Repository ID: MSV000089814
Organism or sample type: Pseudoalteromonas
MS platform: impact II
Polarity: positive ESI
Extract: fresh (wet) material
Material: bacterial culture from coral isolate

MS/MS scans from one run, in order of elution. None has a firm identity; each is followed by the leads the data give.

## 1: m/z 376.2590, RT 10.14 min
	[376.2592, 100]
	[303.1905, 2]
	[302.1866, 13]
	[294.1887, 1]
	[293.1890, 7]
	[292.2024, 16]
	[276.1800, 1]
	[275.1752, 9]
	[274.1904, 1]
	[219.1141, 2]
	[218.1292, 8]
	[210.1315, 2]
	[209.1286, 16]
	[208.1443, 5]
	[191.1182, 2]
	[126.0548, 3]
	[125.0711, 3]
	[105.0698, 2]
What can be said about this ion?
[M+H]+ of C21H33N3O3, probably CC(C)(C)C(=O)Nc1cc(NC(=O)C(C)(C)C)cc(NC(=O)C(C)(C)C)c1. Likely class: Benzene and substituted derivatives.
Ranked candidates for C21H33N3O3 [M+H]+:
  CC(C)(C)C(=O)Nc1cc(NC(=O)C(C)(C)C)cc(NC(=O)C(C)(C)C)c1: 0.71
  none of these: 0.29
Peak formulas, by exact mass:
  105.0698: C8H9+
  125.0711: C6H9N2O+
  126.0548: C6H8NO2+
  191.1182: C11H15N2O+
  208.1443: C11H18N3O+
  209.1286: C11H17N2O2+
  218.1292: C12H16N3O+
  274.1904: C16H24N3O+
  275.1752: C16H23N2O2+ from *c1cc(NC(=O)C(C)(C)C)cc(NC(=O)C(C)(C)C)c1
  292.2024: C16H26N3O2+ from *Nc1cc(NC(=O)C(C)(C)C)cc(NC(=O)C(C)(C)C)c1
  302.1866: C17H24N3O2+ loss of C4H10O
  376.2592: precursor

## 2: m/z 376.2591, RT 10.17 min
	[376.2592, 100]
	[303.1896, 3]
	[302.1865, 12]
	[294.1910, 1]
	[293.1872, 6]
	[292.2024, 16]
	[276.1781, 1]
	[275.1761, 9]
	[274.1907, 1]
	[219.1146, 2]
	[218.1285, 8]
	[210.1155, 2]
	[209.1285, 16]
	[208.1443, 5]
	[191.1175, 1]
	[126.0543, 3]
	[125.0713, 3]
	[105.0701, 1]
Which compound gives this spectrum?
[M+H]+ of C21H33N3O3, probably CC(C)(C)C(=O)Nc1cc(NC(=O)C(C)(C)C)cc(NC(=O)C(C)(C)C)c1. Likely class: Benzene and substituted derivatives.
Ranked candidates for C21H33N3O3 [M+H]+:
  CC(C)(C)C(=O)Nc1cc(NC(=O)C(C)(C)C)cc(NC(=O)C(C)(C)C)c1: 0.71
  none of these: 0.29
Peak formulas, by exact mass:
  105.0701: C8H9+
  125.0713: C6H9N2O+
  126.0543: C6H8NO2+
  191.1175: C11H15N2O+
  208.1443: C11H18N3O+
  209.1285: C11H17N2O2+
  218.1285: C12H16N3O+
  274.1907: C16H24N3O+
  275.1761: C16H23N2O2+ from *c1cc(NC(=O)C(C)(C)C)cc(NC(=O)C(C)(C)C)c1
  292.2024: C16H26N3O2+ from *Nc1cc(NC(=O)C(C)(C)C)cc(NC(=O)C(C)(C)C)c1
  293.1872: C19H23N3+•
  302.1865: C17H24N3O2+ loss of C4H10O
  376.2592: precursor

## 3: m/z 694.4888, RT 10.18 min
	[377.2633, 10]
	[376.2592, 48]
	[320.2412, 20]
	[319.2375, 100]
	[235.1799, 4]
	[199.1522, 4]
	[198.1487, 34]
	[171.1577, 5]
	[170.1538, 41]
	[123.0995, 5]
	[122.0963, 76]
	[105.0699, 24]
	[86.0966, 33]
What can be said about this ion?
Fragments with one fitting formula: 170.1538 C10H20NO+, 122.0963 C8H12N+, 105.0699 C8H9+, 86.0966 C5H12N+. Formula: undetermined. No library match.

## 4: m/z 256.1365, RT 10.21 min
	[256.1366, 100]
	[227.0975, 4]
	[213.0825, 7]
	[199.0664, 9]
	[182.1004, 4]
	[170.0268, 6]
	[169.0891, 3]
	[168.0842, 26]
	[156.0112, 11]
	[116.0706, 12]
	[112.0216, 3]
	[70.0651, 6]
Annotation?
C13H22NO2S+; most likely C13H21NO2S as [M+H]+. No structure assigned.
Ranked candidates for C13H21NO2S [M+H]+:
  5-(dibutylamino)thiophene-2-carboxylic acid, CCCCN(CCCC)c1ccc(C(=O)O)s1: 0.18
  4-(dibutylamino)thiophene-2-carboxylic acid, CCCCN(CCCC)c1csc(C(=O)O)c1: 0.13
  none of these: 0.69
Peak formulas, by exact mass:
  70.0651: C4H8N+
  112.0216: C5H6NS+
  116.0706: C5H10NO2+
  156.0112: C6H6NO2S+
  168.0842: C9H14NS+ loss of C4H8O2
  170.0268: C7H8NO2S+ loss of C6H14
  182.1004: C10H16NS+ loss of C3H6O2
  199.0664: C9H13NO2S+•
  213.0825: C10H15NO2S+•
  227.0975: C11H17NO2S+•
  256.1366: precursor

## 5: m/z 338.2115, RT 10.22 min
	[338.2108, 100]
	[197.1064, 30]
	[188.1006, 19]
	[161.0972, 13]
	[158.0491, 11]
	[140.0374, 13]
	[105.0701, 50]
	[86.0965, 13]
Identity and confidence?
Fragments with one fitting formula: 105.0701 C8H9+, 86.0965 C5H12N+. Formula: undetermined. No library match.

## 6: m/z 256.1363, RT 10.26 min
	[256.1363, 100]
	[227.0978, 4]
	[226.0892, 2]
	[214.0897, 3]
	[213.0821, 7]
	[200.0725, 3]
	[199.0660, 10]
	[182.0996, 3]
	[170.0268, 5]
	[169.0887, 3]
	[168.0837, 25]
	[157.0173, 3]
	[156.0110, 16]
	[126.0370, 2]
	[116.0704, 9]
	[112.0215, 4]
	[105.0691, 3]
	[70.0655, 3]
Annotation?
C13H22NO2S+; most likely C13H21NO2S as [M+H]+. No structure assigned.
Ranked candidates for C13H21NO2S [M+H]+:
  5-(dibutylamino)thiophene-2-carboxylic acid, CCCCN(CCCC)c1ccc(C(=O)O)s1: 0.18
  4-(dibutylamino)thiophene-2-carboxylic acid, CCCCN(CCCC)c1csc(C(=O)O)c1: 0.13
  none of these: 0.69
Peak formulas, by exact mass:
  70.0655: C4H8N+
  105.0691: C8H9+
  112.0215: C5H6NS+
  116.0704: C5H10NO2+
  126.0370: C6H8NS+
  156.0110: C6H6NO2S+
  168.0837: C9H14NS+ loss of C4H8O2
  170.0268: C7H8NO2S+ loss of C6H14
  182.0996: C10H16NS+ loss of C3H6O2
  199.0660: C9H13NO2S+•
  213.0821: C10H15NO2S+•
  214.0897: C10H16NO2S+ loss of C3H6
  226.0892: C11H16NO2S+ loss of C2H6
  227.0978: C11H17NO2S+•
  256.1363: precursor

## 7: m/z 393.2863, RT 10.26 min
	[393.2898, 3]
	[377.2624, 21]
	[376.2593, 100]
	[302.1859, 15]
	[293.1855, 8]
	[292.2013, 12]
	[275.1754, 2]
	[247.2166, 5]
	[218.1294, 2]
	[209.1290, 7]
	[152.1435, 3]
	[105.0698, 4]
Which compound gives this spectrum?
[M+NH4]+ of C21H33N3O3; best candidate, uncertain: CC(C)(C)C(=O)Nc1cc(NC(=O)C(C)(C)C)cc(NC(=O)C(C)(C)C)c1. Likely class: Benzene and substituted derivatives.
Ranked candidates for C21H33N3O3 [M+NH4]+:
  CC(C)(C)C(=O)Nc1cc(NC(=O)C(C)(C)C)cc(NC(=O)C(C)(C)C)c1: 0.67
  N-[3,5-bis(2-methylbutanoylamino)phenyl]-2-methylbutanamide, CCC(C)C(=O)Nc1cc(NC(=O)C(C)CC)cc(NC(=O)C(C)CC)c1: 0.05
  none of these: 0.28
Peak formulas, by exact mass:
  209.1290: C11H17N2O2+
  247.2166: C16H27N2+
  292.2013: C16H26N3O2+
  293.1855: C16H25N2O3+
  302.1859: C19H26O3+•
  376.2593: C21H34N3O3+ loss of NH3
  393.2898: precursor

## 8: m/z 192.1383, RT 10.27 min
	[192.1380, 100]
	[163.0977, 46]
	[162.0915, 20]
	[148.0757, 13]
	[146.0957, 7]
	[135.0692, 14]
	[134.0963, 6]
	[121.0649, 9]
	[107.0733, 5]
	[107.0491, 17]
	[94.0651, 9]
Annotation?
C12H18NO+; most likely C12H17NO as [M+H]+. No structure assigned.
Ranked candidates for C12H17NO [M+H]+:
  4-(diethylamino)-2-methylbenzaldehyde, CCN(CC)c1ccc(C=O)c(C)c1: 0.18
  none of these: 0.82
Peak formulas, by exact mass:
  94.0651: C6H8N+ loss of C6H10O
  107.0491: C7H7O+ loss of C5H11N
  107.0733: C7H9N+•
  121.0649: C8H9O+ loss of C4H9N
  134.0963: C9H12N+ loss of C3H6O
  146.0957: C10H12N+ loss of C2H6O
  148.0757: C9H10NO+ loss of C3H8
  162.0915: C10H12NO+ loss of C2H6
  192.1380: precursor

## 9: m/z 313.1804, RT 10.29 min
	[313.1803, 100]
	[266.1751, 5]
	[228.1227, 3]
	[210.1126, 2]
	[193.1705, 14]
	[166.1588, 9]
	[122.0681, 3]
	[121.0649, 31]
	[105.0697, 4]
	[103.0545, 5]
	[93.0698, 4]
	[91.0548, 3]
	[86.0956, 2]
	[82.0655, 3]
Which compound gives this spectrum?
Ion formula probably C15H30NaO3S+. This ion alone may not settle the call.
Peak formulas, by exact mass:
  91.0548: C7H7+
  93.0698: C7H9+
  103.0545: C8H7+
  105.0697: C8H9+
  121.0649: C8H9O+
  313.1803: precursor

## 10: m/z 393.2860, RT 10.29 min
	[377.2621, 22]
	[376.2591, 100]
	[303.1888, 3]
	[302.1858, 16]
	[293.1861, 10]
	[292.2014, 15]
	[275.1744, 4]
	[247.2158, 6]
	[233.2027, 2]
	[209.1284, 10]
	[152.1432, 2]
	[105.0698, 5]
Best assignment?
[M+NH4]+ of C21H33N3O3; best candidate, uncertain: CC(C)(C)C(=O)Nc1cc(NC(=O)C(C)(C)C)cc(NC(=O)C(C)(C)C)c1. Likely class: Benzene and substituted derivatives.
Ranked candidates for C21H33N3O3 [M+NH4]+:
  CC(C)(C)C(=O)Nc1cc(NC(=O)C(C)(C)C)cc(NC(=O)C(C)(C)C)c1: 0.67
  N-[3,5-bis(2-methylbutanoylamino)phenyl]-2-methylbutanamide, CCC(C)C(=O)Nc1cc(NC(=O)C(C)CC)cc(NC(=O)C(C)CC)c1: 0.05
  none of these: 0.28
Peak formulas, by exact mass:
  105.0698: C8H9+
  209.1284: C11H17N2O2+
  247.2158: C16H27N2+
  275.1744: C16H23N2O2+
  292.2014: C16H26N3O2+
  293.1861: C16H25N2O3+
  376.2591: C21H34N3O3+ loss of NH3

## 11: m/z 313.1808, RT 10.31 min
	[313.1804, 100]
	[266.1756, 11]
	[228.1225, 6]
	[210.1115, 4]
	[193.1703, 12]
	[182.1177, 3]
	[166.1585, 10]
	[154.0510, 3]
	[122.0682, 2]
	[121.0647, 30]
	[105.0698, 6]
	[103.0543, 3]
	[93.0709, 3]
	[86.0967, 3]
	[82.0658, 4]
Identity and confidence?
Fragments with one fitting formula: 121.0647 C8H9O+, 105.0698 C8H9+, 103.0543 C8H7+, 86.0967 C5H12N+. Formula: undetermined. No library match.

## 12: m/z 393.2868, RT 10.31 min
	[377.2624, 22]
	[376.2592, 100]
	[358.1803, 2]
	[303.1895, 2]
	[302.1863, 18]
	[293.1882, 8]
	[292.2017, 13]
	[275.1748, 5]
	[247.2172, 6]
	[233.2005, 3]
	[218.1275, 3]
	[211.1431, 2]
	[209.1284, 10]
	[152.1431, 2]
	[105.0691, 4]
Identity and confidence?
[M+NH4]+ of C21H33N3O3; best candidate, uncertain: CC(C)(C)C(=O)Nc1cc(NC(=O)C(C)(C)C)cc(NC(=O)C(C)(C)C)c1. Likely class: Benzene and substituted derivatives.
Ranked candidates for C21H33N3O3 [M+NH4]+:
  CC(C)(C)C(=O)Nc1cc(NC(=O)C(C)(C)C)cc(NC(=O)C(C)(C)C)c1: 0.66
  N-[3,5-bis(2-methylbutanoylamino)phenyl]-2-methylbutanamide, CCC(C)C(=O)Nc1cc(NC(=O)C(C)CC)cc(NC(=O)C(C)CC)c1: 0.05
  none of these: 0.29
Peak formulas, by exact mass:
  209.1284: C11H17N2O2+
  247.2172: C16H27N2+
  275.1748: C16H23N2O2+
  292.2017: C16H26N3O2+
  302.1863: C19H26O3+•
  376.2592: C21H34N3O3+ loss of NH3

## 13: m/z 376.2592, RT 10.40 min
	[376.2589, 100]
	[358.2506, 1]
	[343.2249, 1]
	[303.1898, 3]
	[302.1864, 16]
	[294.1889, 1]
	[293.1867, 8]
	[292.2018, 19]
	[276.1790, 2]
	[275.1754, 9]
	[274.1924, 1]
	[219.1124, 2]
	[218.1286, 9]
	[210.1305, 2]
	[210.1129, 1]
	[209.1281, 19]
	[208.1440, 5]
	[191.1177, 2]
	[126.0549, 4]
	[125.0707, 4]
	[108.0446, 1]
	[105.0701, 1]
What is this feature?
[M+H]+ of C21H33N3O3, probably CC(C)(C)C(=O)Nc1cc(NC(=O)C(C)(C)C)cc(NC(=O)C(C)(C)C)c1. Likely class: Benzene and substituted derivatives.
Ranked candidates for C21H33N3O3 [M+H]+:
  CC(C)(C)C(=O)Nc1cc(NC(=O)C(C)(C)C)cc(NC(=O)C(C)(C)C)c1: 0.71
  none of these: 0.29
Peak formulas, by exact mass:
  105.0701: C8H9+
  125.0707: C6H9N2O+
  126.0549: C6H8NO2+
  191.1177: C11H15N2O+
  208.1440: C11H18N3O+
  209.1281: C11H17N2O2+
  210.1129: C11H16NO3+
  218.1286: C12H16N3O+
  219.1124: C12H15N2O2+
  275.1754: C16H23N2O2+ from *c1cc(NC(=O)C(C)(C)C)cc(NC(=O)C(C)(C)C)c1
  292.2018: C16H26N3O2+ from *Nc1cc(NC(=O)C(C)(C)C)cc(NC(=O)C(C)(C)C)c1
  293.1867: C16H25N2O3+ loss of C5H9N
  302.1864: C17H24N3O2+ loss of C4H10O
  376.2589: precursor

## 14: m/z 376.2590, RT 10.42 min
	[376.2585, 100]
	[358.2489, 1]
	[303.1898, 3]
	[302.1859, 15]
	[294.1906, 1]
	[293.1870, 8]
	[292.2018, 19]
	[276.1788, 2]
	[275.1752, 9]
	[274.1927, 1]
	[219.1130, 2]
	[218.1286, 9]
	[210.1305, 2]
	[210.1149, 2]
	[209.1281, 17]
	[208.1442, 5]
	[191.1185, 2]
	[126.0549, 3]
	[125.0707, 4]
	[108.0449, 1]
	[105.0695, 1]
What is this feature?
[M+H]+ of C21H33N3O3, probably CC(C)(C)C(=O)Nc1cc(NC(=O)C(C)(C)C)cc(NC(=O)C(C)(C)C)c1. Likely class: Benzene and substituted derivatives.
Ranked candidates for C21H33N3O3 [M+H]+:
  CC(C)(C)C(=O)Nc1cc(NC(=O)C(C)(C)C)cc(NC(=O)C(C)(C)C)c1: 0.71
  none of these: 0.29
Peak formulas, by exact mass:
  105.0695: C8H9+
  125.0707: C6H9N2O+
  126.0549: C6H8NO2+
  191.1185: C11H15N2O+
  208.1442: C11H18N3O+
  209.1281: C11H17N2O2+
  218.1286: C12H16N3O+
  219.1130: C12H15N2O2+
  275.1752: C16H23N2O2+ from *c1cc(NC(=O)C(C)(C)C)cc(NC(=O)C(C)(C)C)c1
  292.2018: C16H26N3O2+ from *Nc1cc(NC(=O)C(C)(C)C)cc(NC(=O)C(C)(C)C)c1
  293.1870: C19H23N3+•
  302.1859: C17H24N3O2+ loss of C4H10O
  376.2585: precursor

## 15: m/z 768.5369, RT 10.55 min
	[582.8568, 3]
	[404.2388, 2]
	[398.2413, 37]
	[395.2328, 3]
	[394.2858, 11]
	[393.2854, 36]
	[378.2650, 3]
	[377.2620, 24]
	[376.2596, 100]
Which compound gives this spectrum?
[2M+NH4]+ of C21H33N3O3; best candidate, uncertain: CC(C)(C)C(=O)Nc1cc(NC(=O)C(C)(C)C)cc(NC(=O)C(C)(C)C)c1. Likely class: Benzene and substituted derivatives. This ion alone may not settle the call.
Peak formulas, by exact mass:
  376.2596: C21H34N3O3+
  393.2854: C21H37N4O3+

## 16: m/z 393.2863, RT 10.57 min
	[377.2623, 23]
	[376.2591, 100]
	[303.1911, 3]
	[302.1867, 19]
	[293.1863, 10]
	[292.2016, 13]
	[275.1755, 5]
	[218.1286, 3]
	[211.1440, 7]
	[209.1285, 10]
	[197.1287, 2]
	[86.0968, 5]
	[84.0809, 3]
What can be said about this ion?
[M+NH4]+ of C21H33N3O3; best candidate, uncertain: CC(C)(C)C(=O)Nc1cc(NC(=O)C(C)(C)C)cc(NC(=O)C(C)(C)C)c1. Likely class: Benzene and substituted derivatives.
Ranked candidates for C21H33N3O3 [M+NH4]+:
  CC(C)(C)C(=O)Nc1cc(NC(=O)C(C)(C)C)cc(NC(=O)C(C)(C)C)c1: 0.66
  N-[3,5-bis(2-methylbutanoylamino)phenyl]-2-methylbutanamide, CCC(C)C(=O)Nc1cc(NC(=O)C(C)CC)cc(NC(=O)C(C)CC)c1: 0.05
  none of these: 0.29
Peak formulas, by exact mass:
  86.0968: C5H12N+
  209.1285: C11H17N2O2+
  211.1440: C11H19N2O2+
  275.1755: C16H23N2O2+
  292.2016: C16H26N3O2+
  293.1863: C16H25N2O3+
  302.1867: C19H26O3+•
  376.2591: C21H34N3O3+ loss of NH3
